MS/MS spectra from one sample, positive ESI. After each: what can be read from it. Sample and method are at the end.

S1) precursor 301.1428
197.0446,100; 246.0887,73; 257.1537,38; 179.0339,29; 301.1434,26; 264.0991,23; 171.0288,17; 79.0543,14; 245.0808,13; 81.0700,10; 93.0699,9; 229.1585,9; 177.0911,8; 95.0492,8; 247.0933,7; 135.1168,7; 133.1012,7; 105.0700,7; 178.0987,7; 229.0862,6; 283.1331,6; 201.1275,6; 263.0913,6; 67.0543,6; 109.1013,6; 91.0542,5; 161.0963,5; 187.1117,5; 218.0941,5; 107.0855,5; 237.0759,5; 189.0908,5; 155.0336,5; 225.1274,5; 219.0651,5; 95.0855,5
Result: Best ion formula, uncertain: C18H21O4+. (p = 0.78). Eluted at 5.6 min.
Peak formulas, by exact mass: m/z 67.0543 C5H7+; m/z 79.0543 C6H7+; m/z 81.0700 C6H9+; m/z 91.0542 C7H7+; m/z 93.0699 C7H9+; m/z 95.0492 C6H7O+; m/z 95.0855 C7H11+; m/z 105.0700 C8H9+ loss of C10H12O4; m/z 107.0855 C8H11+ loss of C10H10O4; m/z 109.1013 C8H13+ loss of C10H8O4; m/z 133.1012 C10H13+ loss of C8H8O4; m/z 135.1168 C10H15+ loss of C8H6O4; m/z 155.0336 C7H7O4+ loss of C11H14; m/z 161.0963 C11H13O+ loss of C7H8O3; m/z 177.0911 C11H13O2+ loss of C7H8O2; m/z 179.0339 C9H7O4+ loss of C9H14; m/z 187.1117 C13H15O+ loss of C5H6O3; m/z 189.0908 C12H13O2+ loss of C6H8O2; m/z 201.1275 C14H17O+ loss of C4H4O3; m/z 219.0651 C12H11O4+ loss of C6H10; m/z 225.1274 C16H17O+ loss of C2H4O3; m/z 229.0862 C14H13O3+ loss of C4H8O; m/z 229.1585 C16H21O+ loss of C2O3; m/z 245.0808 C14H13O4+ loss of C4H8; m/z 246.0887 C14H14O4+•; m/z 257.1537 C17H21O2+ loss of CO2; m/z 283.1331 C18H19O3+ loss of H2O; m/z 301.1434 C18H21O4+ (precursor)

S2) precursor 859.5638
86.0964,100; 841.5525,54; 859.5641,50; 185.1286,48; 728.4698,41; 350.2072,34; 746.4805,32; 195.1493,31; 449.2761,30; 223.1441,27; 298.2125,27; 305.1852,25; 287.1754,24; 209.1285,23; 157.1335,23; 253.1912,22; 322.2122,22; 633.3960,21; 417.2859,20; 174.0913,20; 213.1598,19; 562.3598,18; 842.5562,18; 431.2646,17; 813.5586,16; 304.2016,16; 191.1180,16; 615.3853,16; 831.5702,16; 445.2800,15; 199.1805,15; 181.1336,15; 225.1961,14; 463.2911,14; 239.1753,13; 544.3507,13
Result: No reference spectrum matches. No formula scored well. Losses from the precursor: H2O to 841.5525, CO to 831.5702, CH2O2 to 813.5586. Low-mass fragments fit 157.1335 C8H17N2O+, 86.0964 C5H12N+. Possible markers: 86.0964 (leucine or isoleucine immonium). Eluted at 5.6 min.

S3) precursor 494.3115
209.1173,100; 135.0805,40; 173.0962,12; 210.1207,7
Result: Likely CCCCOCCOCC(O)COc1ccc(C(C)(C)c2ccc(OCC(O)CO)cc2)cc1 (C27H40O7, [M+NH4]+). (p = 0.78). Eluted at 5.6 min.
Peak formulas, by exact mass: m/z 135.0805 C9H11O+; m/z 173.0962 C12H13O+; m/z 209.1173 C12H17O3+
Candidates for C27H40O7 [M+NH4]+, with the chance of each: CCCCOCCOCC(O)COc1ccc(C(C)(C)c2ccc(OCC(O)CO)cc2)cc1 0.78; not listed 0.22

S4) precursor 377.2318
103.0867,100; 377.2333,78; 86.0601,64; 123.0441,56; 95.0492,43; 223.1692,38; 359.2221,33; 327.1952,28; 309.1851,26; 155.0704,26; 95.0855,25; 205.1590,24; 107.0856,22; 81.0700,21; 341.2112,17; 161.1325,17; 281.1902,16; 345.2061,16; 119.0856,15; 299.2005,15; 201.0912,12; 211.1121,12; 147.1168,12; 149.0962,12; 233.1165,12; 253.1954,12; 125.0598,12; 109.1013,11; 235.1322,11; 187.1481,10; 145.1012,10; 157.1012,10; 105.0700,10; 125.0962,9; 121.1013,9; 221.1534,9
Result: Likely formula C22H32O5 ([M+H]+, ion C22H33O5+). (p = 0.83). Eluted at 5.7 min.
Peak formulas, by exact mass: m/z 81.0700 C6H9+; m/z 95.0492 C6H7O+; m/z 95.0855 C7H11+; m/z 105.0700 C8H9+; m/z 107.0856 C8H11+; m/z 109.1013 C8H13+; m/z 119.0856 C9H11+; m/z 121.1013 C9H13+; m/z 123.0441 C7H7O2+; m/z 125.0598 C7H9O2+; m/z 125.0962 C8H13O+; m/z 145.1012 C11H13+; m/z 147.1168 C11H15+; m/z 149.0962 C10H13O+; m/z 155.0704 C8H11O3+; m/z 157.1012 C12H13+; m/z 161.1325 C12H17+; m/z 187.1481 C14H19+ loss of C8H14O5; m/z 201.0912 C13H13O2+ loss of C9H20O3; m/z 205.1590 C14H21O+ loss of C8H12O4; m/z 221.1534 C14H21O2+ loss of C8H12O3; m/z 223.1692 C14H23O2+ loss of C8H10O3; m/z 233.1165 C14H17O3+ loss of C8H16O2; m/z 235.1322 C14H19O3+ loss of C8H14O2; m/z 253.1954 C19H25+ loss of C3H8O5; m/z 281.1902 C20H25O+ loss of C2H8O4; m/z 299.2005 C20H27O2+ loss of C2H6O3; m/z 309.1851 C21H25O2+ loss of CH8O3; m/z 327.1952 C21H27O3+ loss of CH6O2; m/z 341.2112 C22H29O3+ loss of 2 H2O; m/z 345.2061 C21H29O4+ loss of CH4O; m/z 359.2221 C22H31O4+ loss of H2O; m/z 377.2333 C22H33O5+ (precursor)

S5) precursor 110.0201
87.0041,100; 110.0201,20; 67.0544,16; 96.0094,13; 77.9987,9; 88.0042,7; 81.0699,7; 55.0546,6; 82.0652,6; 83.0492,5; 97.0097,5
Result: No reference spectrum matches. No formula scored well. Eluted at 5.7 min.

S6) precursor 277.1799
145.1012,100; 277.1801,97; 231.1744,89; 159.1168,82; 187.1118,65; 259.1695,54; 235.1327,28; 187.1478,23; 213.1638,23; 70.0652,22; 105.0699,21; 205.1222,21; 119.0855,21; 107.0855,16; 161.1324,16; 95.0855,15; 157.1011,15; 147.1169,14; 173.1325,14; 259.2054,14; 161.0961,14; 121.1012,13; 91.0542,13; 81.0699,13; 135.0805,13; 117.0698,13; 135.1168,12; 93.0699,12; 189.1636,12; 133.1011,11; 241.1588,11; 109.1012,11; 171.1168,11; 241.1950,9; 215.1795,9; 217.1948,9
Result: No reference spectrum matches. No formula scored well. Losses from the precursor: H2O to 259.1695, C3H6 to 235.1327, CH2O2 to 231.1744, CH2O2 + H2O to 213.1638. Low-mass fragments fit 173.1325 C13H17+, 171.1168 C13H15+, 161.1324 C12H17+, 159.1168 C12H15+, 157.1011 C12H13+, 147.1169 C11H15+, 145.1012 C11H13+, 135.1168 C10H15+, 135.0805 C9H11O+, 133.1011 C10H13+, 121.1012 C9H13+, 119.0855 C9H11+, 117.0698 C9H9+, 109.1012 C8H13+, 107.0855 C8H11+, 105.0699 C8H9+, 95.0855 C7H11+, 93.0699 C7H9+, 91.0542 C7H7+, 81.0699 C6H9+, 70.0652 C4H8N+. Possible markers: 70.0652 (proline immonium). Eluted at 5.7 min.

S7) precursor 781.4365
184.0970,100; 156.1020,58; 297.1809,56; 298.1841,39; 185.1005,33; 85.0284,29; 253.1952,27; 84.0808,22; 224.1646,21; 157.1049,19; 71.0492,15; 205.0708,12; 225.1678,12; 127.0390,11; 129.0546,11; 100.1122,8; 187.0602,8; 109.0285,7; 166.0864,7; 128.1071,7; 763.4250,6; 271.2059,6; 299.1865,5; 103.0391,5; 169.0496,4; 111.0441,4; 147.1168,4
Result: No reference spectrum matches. No formula scored well. Low-mass fragments fit 156.1020 C8H14NO2+, 129.0546 C6H9O3+, 128.1071 C7H14NO+, 127.0390 C6H7O3+, 109.0285 C6H5O2+, 100.1122 C6H14N+, 85.0284 C4H5O2+, 84.0808 C5H10N+, 71.0492 C4H7O+. Possible markers: 84.0808 (lysine or pipecolate immonium). Eluted at 5.7 min.

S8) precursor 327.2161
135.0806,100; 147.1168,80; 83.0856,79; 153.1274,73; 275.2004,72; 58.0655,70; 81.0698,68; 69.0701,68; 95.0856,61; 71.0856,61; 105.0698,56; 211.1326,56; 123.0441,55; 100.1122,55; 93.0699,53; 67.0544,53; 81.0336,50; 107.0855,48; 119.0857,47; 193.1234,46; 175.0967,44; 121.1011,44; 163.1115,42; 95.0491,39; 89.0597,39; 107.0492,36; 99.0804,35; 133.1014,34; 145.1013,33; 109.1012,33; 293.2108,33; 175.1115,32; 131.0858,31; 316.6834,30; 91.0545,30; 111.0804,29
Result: Best ion formula, uncertain: C18H31O5+. (p = 0.81). Eluted at 5.7 min.
Peak formulas, by exact mass: m/z 67.0544 C5H7+; m/z 69.0701 C5H9+; m/z 71.0856 C5H11+; m/z 81.0336 C5H5O+; m/z 81.0698 C6H9+; m/z 83.0856 C6H11+; m/z 91.0545 C7H7+; m/z 93.0699 C7H9+; m/z 95.0491 C6H7O+; m/z 95.0856 C7H11+; m/z 99.0804 C6H11O+; m/z 105.0698 C8H9+; m/z 107.0492 C7H7O+; m/z 107.0855 C8H11+; m/z 109.1012 C8H13+; m/z 111.0804 C7H11O+; m/z 119.0857 C9H11+; m/z 121.1011 C9H13+; m/z 123.0441 C7H7O2+; m/z 131.0858 C10H11+ loss of C8H20O5; m/z 133.1014 C10H13+ loss of C8H18O5; m/z 135.0806 C9H11O+ loss of C9H20O4; m/z 145.1013 C11H13+ loss of C7H18O5; m/z 147.1168 C11H15+ loss of C7H16O5; m/z 153.1274 C10H17O+ loss of C8H14O4; m/z 163.1115 C11H15O+ loss of C7H16O4; m/z 175.0967 C8H15O4+ loss of C10H16O; m/z 175.1115 C12H15O+ loss of C6H16O4; m/z 193.1234 C12H17O2+ loss of C6H14O3; m/z 211.1326 C12H19O3+ loss of C6H12O2

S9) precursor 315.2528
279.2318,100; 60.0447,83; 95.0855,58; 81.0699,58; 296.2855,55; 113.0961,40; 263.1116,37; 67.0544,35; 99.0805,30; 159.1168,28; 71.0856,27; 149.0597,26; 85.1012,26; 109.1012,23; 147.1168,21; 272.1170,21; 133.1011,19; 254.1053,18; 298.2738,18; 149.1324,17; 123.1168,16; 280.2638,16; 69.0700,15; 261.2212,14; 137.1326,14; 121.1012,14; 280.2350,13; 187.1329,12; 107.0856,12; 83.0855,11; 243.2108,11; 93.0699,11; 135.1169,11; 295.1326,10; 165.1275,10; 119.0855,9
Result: A weak lead: FA 18:1;O2, C18H34O4, [M+H]+. (p = 0.57). Eluted at 5.7 min.
Peak formulas, by exact mass: m/z 67.0544 C5H7+; m/z 69.0700 C5H9+; m/z 71.0856 C5H11+; m/z 81.0699 C6H9+; m/z 83.0855 C6H11+; m/z 85.1012 C6H13+; m/z 93.0699 C7H9+; m/z 95.0855 C7H11+; m/z 99.0805 C6H11O+; m/z 107.0856 C8H11+; m/z 109.1012 C8H13+; m/z 113.0961 C7H13O+; m/z 119.0855 C9H11+ loss of C9H24O4; m/z 121.1012 C9H13+ loss of C9H22O4; m/z 123.1168 C9H15+ loss of C9H20O4; m/z 133.1011 C10H13+ loss of C8H22O4; m/z 135.1169 C10H15+ loss of C8H20O4; m/z 137.1326 C10H17+ loss of C8H18O4; m/z 147.1168 C11H15+ loss of C7H20O4; m/z 149.1324 C11H17+ loss of C7H18O4; m/z 159.1168 C12H15+ loss of C6H20O4; m/z 165.1275 C11H17O+ loss of C7H18O3; m/z 187.1329 C10H19O3+ loss of C8H16O; m/z 243.2108 C18H27+ loss of H8O4; m/z 261.2212 C18H29O+ loss of 3 H2O; m/z 279.2318 C18H31O2+ loss of 2 H2O

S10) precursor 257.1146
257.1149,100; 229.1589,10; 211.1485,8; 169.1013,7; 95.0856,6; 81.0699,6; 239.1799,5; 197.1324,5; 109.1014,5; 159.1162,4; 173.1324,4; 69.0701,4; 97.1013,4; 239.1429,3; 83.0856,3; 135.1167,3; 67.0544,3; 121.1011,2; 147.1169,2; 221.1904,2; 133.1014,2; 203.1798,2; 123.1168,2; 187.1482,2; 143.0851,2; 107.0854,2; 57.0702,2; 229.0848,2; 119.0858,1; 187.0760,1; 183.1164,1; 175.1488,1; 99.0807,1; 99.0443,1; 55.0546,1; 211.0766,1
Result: Best ion formula, uncertain: C14H18NaO3+. (p = 0.56). Eluted at 5.8 min.
Peak formulas, by exact mass: m/z 55.0546 C4H7+; m/z 57.0702 C4H9+; m/z 67.0544 C5H7+ loss of C9H11NaO3; m/z 69.0701 C5H9+ loss of C9H9NaO3; m/z 81.0699 C6H9+ loss of C8H9NaO3; m/z 83.0856 C6H11+ loss of C8H7NaO3; m/z 95.0856 C7H11+ loss of C7H7NaO3; m/z 97.1013 C7H13+ loss of C7H5NaO3; m/z 99.0443 C5H7O2+ loss of C9H11NaO; m/z 99.0807 C6H11O+ loss of C8H7NaO2; m/z 107.0854 C8H11+ loss of C6H7NaO3; m/z 109.1014 C8H13+ loss of C6H5NaO3; m/z 119.0858 C9H11+ loss of C5H7NaO3; m/z 121.1011 C9H13+ loss of C5H5NaO3; m/z 123.1168 C9H15+ loss of C5H3NaO3; m/z 133.1014 C10H13+ loss of C4H5NaO3; m/z 135.1167 C10H15+ loss of C4H3NaO3; m/z 143.0851 C11H11+ loss of C3H7NaO3; m/z 147.1169 C11H15+ loss of C3H3NaO3; m/z 159.1162 C12H15+ loss of C2H3NaO3; m/z 169.1013 C13H13+ loss of CH5NaO3; m/z 173.1324 C13H17+ loss of CHNaO3; m/z 183.1164 C14H15+ loss of H3NaO3; m/z 187.0760 C12H11O2+ loss of C2H7NaO; m/z 257.1149 C14H18NaO3+ (precursor)

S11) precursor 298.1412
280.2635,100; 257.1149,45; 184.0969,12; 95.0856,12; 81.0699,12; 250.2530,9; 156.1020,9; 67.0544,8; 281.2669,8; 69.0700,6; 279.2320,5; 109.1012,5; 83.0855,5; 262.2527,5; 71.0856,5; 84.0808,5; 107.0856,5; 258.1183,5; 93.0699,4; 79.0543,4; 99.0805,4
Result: Best ion formula, uncertain: C16H21NNaO3+. Another ion of the same compound would help confirm this. Much of the strong signal is not assigned to this ion. Eluted at 5.8 min.

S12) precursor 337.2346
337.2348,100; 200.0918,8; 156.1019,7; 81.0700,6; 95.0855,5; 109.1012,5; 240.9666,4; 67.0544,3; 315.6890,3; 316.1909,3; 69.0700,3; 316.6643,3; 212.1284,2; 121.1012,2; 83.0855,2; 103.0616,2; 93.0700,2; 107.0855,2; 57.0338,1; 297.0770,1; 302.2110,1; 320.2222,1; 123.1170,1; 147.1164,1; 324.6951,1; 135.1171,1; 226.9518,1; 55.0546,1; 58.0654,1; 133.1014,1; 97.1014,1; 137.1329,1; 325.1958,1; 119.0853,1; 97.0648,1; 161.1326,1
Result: Best ion formula, uncertain: C18H34NaO4+. A better scan would help confirm this. (p = 0.76). Eluted at 5.8 min.
Peak formulas, by exact mass: m/z 55.0546 C4H7+; m/z 57.0338 C3H5O+; m/z 67.0544 C5H7+; m/z 69.0700 C5H9+; m/z 81.0700 C6H9+; m/z 83.0855 C6H11+; m/z 93.0700 C7H9+; m/z 95.0855 C7H11+; m/z 97.0648 C6H9O+; m/z 97.1014 C7H13+; m/z 107.0855 C8H11+; m/z 109.1012 C8H13+; m/z 119.0853 C9H11+; m/z 121.1012 C9H13+; m/z 123.1170 C9H15+; m/z 133.1014 C10H13+; m/z 135.1171 C10H15+; m/z 137.1329 C10H17+; m/z 147.1164 C11H15+ loss of C7H19NaO4; m/z 161.1326 C12H17+ loss of C6H17NaO4; m/z 337.2348 C18H34NaO4+ (precursor)

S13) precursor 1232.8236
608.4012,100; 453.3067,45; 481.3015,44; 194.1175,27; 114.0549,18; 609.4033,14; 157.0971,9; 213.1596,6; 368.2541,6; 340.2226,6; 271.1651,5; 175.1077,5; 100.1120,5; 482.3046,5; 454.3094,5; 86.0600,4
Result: Likely formula C31H53N5O7 ([2M+NH4]+, ion C62H110N11O14+). Another ion of the same compound would help confirm this. (p = 0.92). Eluted at 5.8 min.
Peak formulas, by exact mass: m/z 86.0600 C4H8NO+; m/z 100.1120 C6H14N+; m/z 114.0549 C5H8NO2+; m/z 157.0971 C7H13N2O2+; m/z 175.1077 C7H15N2O3+; m/z 194.1175 C11H16NO2+; m/z 213.1596 C11H21N2O2+; m/z 271.1651 C13H23N2O4+; m/z 340.2226 C17H30N3O4+; m/z 368.2541 C19H34N3O4+

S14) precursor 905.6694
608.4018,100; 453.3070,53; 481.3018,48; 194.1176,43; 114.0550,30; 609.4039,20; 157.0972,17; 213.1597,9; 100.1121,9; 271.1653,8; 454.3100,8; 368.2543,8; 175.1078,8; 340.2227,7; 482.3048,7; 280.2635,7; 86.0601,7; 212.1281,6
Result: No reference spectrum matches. No formula scored well. Low-mass fragments fit 157.0972 C7H13N2O2+, 114.0550 C5H8NO2+, 100.1121 C6H14N+, 86.0601 C4H8NO+. Eluted at 5.8 min.

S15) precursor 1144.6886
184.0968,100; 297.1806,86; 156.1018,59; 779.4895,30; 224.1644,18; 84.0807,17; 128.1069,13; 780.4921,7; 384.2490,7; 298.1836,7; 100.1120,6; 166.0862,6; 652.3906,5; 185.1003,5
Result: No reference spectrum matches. No formula scored well. Low-mass fragments fit 156.1018 C8H14NO2+, 128.1069 C7H14NO+, 100.1120 C6H14N+, 84.0807 C5H10N+. Possible markers: 84.0807 (lysine or pipecolate immonium). Eluted at 5.8 min.

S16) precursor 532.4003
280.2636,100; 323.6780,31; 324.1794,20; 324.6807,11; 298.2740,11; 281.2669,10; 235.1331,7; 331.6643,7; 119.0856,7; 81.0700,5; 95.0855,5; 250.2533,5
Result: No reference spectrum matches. No formula scored well. Low-mass fragments fit 119.0856 C9H11+, 95.0855 C7H11+, 81.0700 C6H9+. Eluted at 5.8 min.

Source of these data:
Organism: Alternaria
Acquired on: Q Exactive
This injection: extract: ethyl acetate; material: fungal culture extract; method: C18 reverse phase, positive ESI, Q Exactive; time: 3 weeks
Study: Chemical and Genetic Fungal Diversity
Keywords: LCMS, ALTERNARIA
